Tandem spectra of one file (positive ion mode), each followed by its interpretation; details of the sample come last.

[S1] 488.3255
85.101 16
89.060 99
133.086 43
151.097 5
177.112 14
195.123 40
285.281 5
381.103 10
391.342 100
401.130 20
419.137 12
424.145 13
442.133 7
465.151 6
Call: Likely CCCCCCCCCCCCCCOCCOCCOCCOCCOS(=O)(=O)O or a close isomer (C22H46O8S, [M+NH4]+). (p = 0.72). RT 13.1 min.
Ranked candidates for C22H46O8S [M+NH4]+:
CCCCCCCCCCCCCCOCCOCCOCCOCCOS(=O)(=O)O 0.72
not listed 0.28
Peaks:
85.101 C6H13+
89.060 C4H9O2+
133.086 C6H13O3+
151.097 C6H15O4+
177.112 C8H17O4+
195.123 C8H19O5+
391.342 C22H47O5+ loss of H3NO3S

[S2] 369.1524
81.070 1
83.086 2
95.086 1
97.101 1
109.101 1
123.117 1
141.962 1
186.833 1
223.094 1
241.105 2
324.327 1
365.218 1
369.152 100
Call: [M+Na]+ of C16H26O8; best candidate, uncertain: 6-[4-(5-carboxypentanoyloxy)butoxy]-6-oxohexanoic acid, O=C(O)CCCCC(=O)OCCCCOC(=O)CCCCC(=O)O. Likely class: Carboxylic acids and derivatives. Another ion of the same compound would help confirm this. (p = 0.57). RT 12.2 min.
Peaks:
81.070 C6H9+
83.086 C6H11+
95.086 C7H11+
97.101 C7H13+
109.101 C8H13+
123.117 C9H15+
223.094 C10H16NaO4+ loss of C6H10O4
241.105 C10H18NaO5+ loss of C6H8O3
369.152 precursor

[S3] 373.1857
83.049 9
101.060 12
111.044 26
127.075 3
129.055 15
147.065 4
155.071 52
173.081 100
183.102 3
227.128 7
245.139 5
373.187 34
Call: Ion C18H29O8+, likely [M+H]+ of C18H28O8; structure open. (p = 0.87). RT 12.7 min.
Ranked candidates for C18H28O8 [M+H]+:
O=C1CCCCC(=O)OCCOC(=O)CCCCC(=O)OCCCCO1 (in silico) 0.12
O=C1CCCCC(=O)OCCCCOC(=O)CCC(=O)OCCCCO1 (in silico) 0.03
not listed 0.85
Peaks:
83.049 C5H7O+
101.060 C5H9O2+
111.044 C6H7O2+
155.071 C8H11O3+
173.081 C8H13O4+
227.128 C12H19O4+ loss of C6H10O4
245.139 C12H21O5+ loss of C6H8O3
373.187 precursor

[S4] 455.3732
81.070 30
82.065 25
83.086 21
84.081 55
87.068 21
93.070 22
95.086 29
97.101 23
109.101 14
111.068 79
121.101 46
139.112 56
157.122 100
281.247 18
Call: Fragments with one fitting formula: 157.122 C9H17O2+, 139.112 C9H15O+, 121.101 C9H13+, 109.101 C8H13+, 97.101 C7H13+, 95.086 C7H11+, 93.070 C7H9+, 84.081 C5H10N+, 83.086 C6H11+, 82.065 C5H8N+, 81.070 C6H9+. Possible markers: 84.081 (lysine or pipecolate immonium). RT 11.7 min.

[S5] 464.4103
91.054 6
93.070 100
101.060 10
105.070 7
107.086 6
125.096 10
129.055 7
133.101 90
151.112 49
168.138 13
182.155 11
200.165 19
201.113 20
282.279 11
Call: Ion C29H54NO3+, likely [M+H]+ of C29H53NO3; structure open. (p = 0.84). RT 11.9 min.
Peaks:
91.054 C7H7+
93.070 C7H9+
101.060 C5H9O2+
105.070 C8H9+
107.086 C8H11+
125.096 C8H13O+
133.101 C10H13+
151.112 C10H15O+
168.138 C10H18NO+
182.155 C11H20NO+
200.165 C11H22NO2+
282.279 C18H36NO+ loss of C11H18O2

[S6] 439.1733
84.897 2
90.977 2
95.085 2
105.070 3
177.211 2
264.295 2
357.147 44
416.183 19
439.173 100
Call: Candidate ion formulas, none certain: C23H28NaO7+ (71% of fragment height). The first would be C23H28O7 as [M+Na]+. Under C23H28NaO7+: peaks explained: 105.070 C8H9+, 95.085 C7H11+. RT 13.1 min.

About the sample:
Source given for the study: environmental samples
Instrument: Q Exactive
Study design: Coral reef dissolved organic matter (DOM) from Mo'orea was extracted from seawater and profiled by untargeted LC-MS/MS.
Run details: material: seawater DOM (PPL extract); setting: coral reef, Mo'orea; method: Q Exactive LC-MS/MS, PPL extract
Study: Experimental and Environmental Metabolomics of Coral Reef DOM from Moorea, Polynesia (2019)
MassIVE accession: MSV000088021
